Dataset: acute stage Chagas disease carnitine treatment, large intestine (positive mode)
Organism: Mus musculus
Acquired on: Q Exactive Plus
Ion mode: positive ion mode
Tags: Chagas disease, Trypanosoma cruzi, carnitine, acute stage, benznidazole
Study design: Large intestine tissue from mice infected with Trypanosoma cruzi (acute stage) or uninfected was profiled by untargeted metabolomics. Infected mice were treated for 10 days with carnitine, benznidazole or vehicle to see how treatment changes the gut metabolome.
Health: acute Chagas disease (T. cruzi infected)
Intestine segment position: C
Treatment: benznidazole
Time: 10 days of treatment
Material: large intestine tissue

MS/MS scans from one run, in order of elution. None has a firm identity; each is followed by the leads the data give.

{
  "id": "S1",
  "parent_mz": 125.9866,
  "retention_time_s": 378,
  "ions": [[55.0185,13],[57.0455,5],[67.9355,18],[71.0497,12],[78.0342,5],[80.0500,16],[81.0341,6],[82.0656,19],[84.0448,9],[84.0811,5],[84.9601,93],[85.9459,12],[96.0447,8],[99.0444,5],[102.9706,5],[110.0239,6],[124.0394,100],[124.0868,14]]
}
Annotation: Unknown.

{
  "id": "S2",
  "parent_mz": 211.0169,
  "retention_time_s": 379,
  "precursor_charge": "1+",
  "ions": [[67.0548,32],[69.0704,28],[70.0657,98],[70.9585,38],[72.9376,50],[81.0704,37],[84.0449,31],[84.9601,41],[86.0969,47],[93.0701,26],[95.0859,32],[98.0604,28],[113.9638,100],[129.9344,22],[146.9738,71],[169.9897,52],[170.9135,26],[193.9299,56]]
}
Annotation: By mass alone: 84.0449 C4H6NO+, 67.0548 C5H7+. Possible markers: 84.0449 (glutamate or glutamine fragment).

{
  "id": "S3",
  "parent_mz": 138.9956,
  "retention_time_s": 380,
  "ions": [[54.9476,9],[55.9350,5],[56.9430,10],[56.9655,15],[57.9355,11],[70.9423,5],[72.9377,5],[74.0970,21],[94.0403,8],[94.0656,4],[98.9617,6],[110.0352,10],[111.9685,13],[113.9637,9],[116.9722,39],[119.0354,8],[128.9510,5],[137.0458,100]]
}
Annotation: Likely inorganic or metal-containing ion. This scan alone may not settle the call. Confidence 0.78.

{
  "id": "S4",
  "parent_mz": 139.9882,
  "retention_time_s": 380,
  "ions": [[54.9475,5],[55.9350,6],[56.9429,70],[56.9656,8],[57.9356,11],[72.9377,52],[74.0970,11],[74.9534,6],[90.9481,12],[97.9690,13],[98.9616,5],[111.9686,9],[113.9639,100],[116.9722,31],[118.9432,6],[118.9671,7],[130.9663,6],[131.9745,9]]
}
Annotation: Likely inorganic or metal-containing ion. Confidence 0.80.

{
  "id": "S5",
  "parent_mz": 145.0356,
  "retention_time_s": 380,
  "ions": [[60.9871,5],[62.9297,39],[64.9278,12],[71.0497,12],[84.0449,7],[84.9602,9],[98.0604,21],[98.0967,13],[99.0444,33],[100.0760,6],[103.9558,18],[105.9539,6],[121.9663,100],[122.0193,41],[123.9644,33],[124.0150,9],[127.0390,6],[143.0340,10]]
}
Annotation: Likely inorganic or metal-containing ion. This scan alone may not settle the call. Confidence 0.77.

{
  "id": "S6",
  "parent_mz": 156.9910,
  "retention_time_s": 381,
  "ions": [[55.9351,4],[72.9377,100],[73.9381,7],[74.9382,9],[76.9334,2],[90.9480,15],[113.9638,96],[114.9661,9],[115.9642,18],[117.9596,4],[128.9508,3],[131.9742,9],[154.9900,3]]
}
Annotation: Likely inorganic or metal-containing ion. Confidence 0.80.

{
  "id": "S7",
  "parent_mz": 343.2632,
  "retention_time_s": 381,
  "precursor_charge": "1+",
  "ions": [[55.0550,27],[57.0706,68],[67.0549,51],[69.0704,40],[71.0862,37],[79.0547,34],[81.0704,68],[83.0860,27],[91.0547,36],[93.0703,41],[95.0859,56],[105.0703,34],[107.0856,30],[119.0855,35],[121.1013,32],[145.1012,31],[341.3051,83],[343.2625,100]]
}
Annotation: By mass alone: 145.1012 C11H13+, 121.1013 C9H13+, 119.0855 C9H11+, 107.0856 C8H11+, 105.0703 C8H9+, 95.0859 C7H11+, 93.0703 C7H9+, 91.0547 C7H7+, 83.0860 C6H11+, 81.0704 C6H9+, 79.0547 C6H7+, 71.0862 C5H11+, 69.0704 C5H9+, 67.0549 C5H7+, 57.0706 C4H9+, 55.0550 C4H7+. Possible markers: 91.0547 (benzyl or tropylium).

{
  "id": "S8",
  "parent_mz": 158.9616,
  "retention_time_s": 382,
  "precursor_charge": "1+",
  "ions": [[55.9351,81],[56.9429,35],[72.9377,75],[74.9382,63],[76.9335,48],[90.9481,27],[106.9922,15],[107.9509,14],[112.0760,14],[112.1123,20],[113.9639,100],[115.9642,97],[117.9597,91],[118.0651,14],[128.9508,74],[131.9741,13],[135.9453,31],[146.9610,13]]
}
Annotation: Likely inorganic or metal-containing ion. Confidence 0.80.
